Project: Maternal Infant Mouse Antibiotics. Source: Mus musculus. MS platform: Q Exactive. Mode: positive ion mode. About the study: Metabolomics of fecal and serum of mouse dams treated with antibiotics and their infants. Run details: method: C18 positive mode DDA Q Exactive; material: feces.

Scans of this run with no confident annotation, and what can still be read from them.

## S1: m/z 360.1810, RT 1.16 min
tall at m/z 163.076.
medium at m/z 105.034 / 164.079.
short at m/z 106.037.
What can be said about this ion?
Fragment formulas: 163.076 C10H11O2+, 105.034 C7H5O+. Tentatively Di(propylene glycol) dibenzoate, CC(COCC(C)OC(=O)c1ccccc1)OC(=O)c1ccccc1 (C20H22O5, [M+NH4]+). Class: Benzene and substituted derivatives. Confidence 0.63.
Possible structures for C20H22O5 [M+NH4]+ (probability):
  Di(propylene glycol) dibenzoate, CC(COCC(C)OC(=O)c1ccccc1)OC(=O)c1ccccc1, p=63%
  2-(2-benzoyloxypropoxy)propyl benzoate, CC(COC(=O)c1ccccc1)OCC(C)OC(=O)c1ccccc1, p=14%
  2-(1-benzoyloxypropan-2-yloxy)propyl benzoate, CC(COC(=O)c1ccccc1)OC(C)COC(=O)c1ccccc1, p=6%
  3-(3-benzoyloxypropoxy)propyl benzoate, O=C(OCCCOCCCOC(=O)c1ccccc1)c1ccccc1, p=4%
  something else, p=13%

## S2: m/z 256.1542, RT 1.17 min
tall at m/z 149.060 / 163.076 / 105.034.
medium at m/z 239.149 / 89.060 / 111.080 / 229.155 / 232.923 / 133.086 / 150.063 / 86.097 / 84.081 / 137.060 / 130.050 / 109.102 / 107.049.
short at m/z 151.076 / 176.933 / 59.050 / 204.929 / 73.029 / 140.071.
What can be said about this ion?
Peaks explained: 163.076 C10H11O2+, 105.034 C7H5O+, 89.060 C4H9O2+. C13H22NO4+; most likely C13H18O4 as [M+NH4]+. No structure assigned. Confidence 0.81.

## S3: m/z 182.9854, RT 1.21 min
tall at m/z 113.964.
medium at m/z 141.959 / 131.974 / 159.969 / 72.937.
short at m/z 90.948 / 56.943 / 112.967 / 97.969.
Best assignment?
Reads as inorganic or metal-containing ion. Confidence 0.80.

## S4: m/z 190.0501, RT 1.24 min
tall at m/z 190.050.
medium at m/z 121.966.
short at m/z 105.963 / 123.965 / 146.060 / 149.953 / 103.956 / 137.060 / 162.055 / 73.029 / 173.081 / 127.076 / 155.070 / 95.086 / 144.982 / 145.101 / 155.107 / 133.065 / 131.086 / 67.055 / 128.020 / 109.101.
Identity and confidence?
Mass differences fit CO to 162.055, CO2 to 146.060. Ion formula C10H8NO3+; adduct and structure open. A better scan would help confirm this.

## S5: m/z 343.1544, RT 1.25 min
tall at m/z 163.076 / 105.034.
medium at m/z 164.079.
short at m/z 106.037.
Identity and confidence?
Main product ions: 163.076 C10H11O2+, 105.034 C7H5O+. Tentatively Di(propylene glycol) dibenzoate, CC(COCC(C)OC(=O)c1ccccc1)OC(=O)c1ccccc1 (C20H22O5, [M+H]+). Class: Benzene and substituted derivatives. Confidence 0.61.
Possible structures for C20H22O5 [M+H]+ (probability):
  Di(propylene glycol) dibenzoate, CC(COCC(C)OC(=O)c1ccccc1)OC(=O)c1ccccc1, p=61%
  2-(2-benzoyloxypropoxy)propyl benzoate, CC(COC(=O)c1ccccc1)OCC(C)OC(=O)c1ccccc1, p=11%
  3-(3-benzoyloxypropoxy)propyl benzoate, O=C(OCCCOCCCOC(=O)c1ccccc1)c1ccccc1, p=10%
  2-(1-benzoyloxypropan-2-yloxy)propyl benzoate, CC(COC(=O)c1ccccc1)OC(C)COC(=O)c1ccccc1, p=9%
  something else, p=9%

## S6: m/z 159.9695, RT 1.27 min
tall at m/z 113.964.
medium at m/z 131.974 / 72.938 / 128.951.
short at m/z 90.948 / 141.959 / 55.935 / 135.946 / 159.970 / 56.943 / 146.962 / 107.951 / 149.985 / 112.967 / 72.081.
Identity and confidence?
Reads as inorganic or metal-containing ion. Confidence 0.80.

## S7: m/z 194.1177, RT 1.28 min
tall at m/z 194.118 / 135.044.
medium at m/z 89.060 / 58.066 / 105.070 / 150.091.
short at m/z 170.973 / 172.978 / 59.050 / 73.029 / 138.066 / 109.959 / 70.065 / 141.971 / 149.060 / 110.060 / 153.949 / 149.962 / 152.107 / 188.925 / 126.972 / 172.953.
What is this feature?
Mass differences fit C3H9N to 135.044. Fragments: 135.044 C8H7O2+, 58.066 C3H8N+. Ion formula probably C11H16NO2+. Confidence 0.66.
Possible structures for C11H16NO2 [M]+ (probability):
  (3-carboxyphenyl)methyl-trimethylazanium, C[N+](C)(C)Cc1cccc(C(=O)O)c1, p=34%
  (4-carboxyphenyl)methyl-trimethylazanium, C[N+](C)(C)Cc1ccc(C(=O)O)cc1, p=5%
  something else, p=61%

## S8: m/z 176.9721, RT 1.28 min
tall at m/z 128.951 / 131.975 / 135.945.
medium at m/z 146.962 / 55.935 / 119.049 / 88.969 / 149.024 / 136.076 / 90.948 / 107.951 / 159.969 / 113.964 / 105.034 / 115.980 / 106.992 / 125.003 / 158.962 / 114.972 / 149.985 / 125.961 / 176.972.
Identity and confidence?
Reads as inorganic or metal-containing ion. Confidence 0.80.

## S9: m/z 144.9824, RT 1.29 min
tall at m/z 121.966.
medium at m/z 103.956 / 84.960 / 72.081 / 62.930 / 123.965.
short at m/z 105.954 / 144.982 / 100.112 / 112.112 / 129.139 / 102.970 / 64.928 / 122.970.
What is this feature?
Reads as inorganic or metal-containing ion. Confidence 0.80.

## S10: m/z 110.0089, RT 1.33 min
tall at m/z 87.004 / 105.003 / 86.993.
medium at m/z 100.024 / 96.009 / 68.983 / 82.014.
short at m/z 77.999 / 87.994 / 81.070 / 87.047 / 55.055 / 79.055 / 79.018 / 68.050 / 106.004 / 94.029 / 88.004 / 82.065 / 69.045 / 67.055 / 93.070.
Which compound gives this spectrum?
Reads as magnesium adduct ion (MgC3H4NO2+). Confidence 0.79.

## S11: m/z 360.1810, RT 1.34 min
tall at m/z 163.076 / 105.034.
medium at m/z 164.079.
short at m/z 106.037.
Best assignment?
Peaks explained: 163.076 C10H11O2+, 105.034 C7H5O+. Tentatively Di(propylene glycol) dibenzoate, CC(COCC(C)OC(=O)c1ccccc1)OC(=O)c1ccccc1 (C20H22O5, [M+NH4]+). Class: Benzene and substituted derivatives. Confidence 0.63.
Possible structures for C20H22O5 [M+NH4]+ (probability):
  Di(propylene glycol) dibenzoate, CC(COCC(C)OC(=O)c1ccccc1)OC(=O)c1ccccc1, p=63%
  2-(2-benzoyloxypropoxy)propyl benzoate, CC(COC(=O)c1ccccc1)OCC(C)OC(=O)c1ccccc1, p=14%
  2-(1-benzoyloxypropan-2-yloxy)propyl benzoate, CC(COC(=O)c1ccccc1)OC(C)COC(=O)c1ccccc1, p=6%
  3-(3-benzoyloxypropoxy)propyl benzoate, O=C(OCCCOCCCOC(=O)c1ccccc1)c1ccccc1, p=4%
  something else, p=13%

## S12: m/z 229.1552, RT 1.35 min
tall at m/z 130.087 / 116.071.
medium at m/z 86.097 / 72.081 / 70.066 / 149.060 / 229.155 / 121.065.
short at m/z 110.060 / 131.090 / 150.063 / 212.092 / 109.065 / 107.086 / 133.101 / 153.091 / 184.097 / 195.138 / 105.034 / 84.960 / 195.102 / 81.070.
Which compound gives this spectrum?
Assigned ions: 130.087 C6H12NO2+, 121.065 C8H9O+, 116.071 C5H10NO2+, 86.097 C5H12N+, 72.081 C4H10N+, 70.066 C4H8N+. C11H21N2O3+; most likely C11H20N2O3 as [M+H]+. No structure assigned. Class: Carboxylic acids and derivatives. Confidence 0.84.

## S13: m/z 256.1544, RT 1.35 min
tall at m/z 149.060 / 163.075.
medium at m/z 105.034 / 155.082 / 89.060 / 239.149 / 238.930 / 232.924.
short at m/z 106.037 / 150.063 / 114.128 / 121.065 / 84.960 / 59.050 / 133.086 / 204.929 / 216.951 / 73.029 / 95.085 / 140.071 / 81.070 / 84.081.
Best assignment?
Main product ions: 163.075 C10H11O2+, 105.034 C7H5O+, 89.060 C4H9O2+. C13H22NO4+; most likely C13H18O4 as [M+NH4]+. No structure assigned. Some main peaks are unassigned, so the spectrum may be mixed.

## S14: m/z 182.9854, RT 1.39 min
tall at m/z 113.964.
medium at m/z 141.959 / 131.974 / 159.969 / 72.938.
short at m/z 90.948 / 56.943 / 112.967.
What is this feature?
Reads as inorganic or metal-containing ion. Confidence 0.80.

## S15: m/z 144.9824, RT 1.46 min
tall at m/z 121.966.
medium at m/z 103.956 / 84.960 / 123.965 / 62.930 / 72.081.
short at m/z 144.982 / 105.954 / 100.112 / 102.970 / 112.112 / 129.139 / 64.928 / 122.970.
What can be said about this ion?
Reads as inorganic or metal-containing ion. Confidence 0.80.
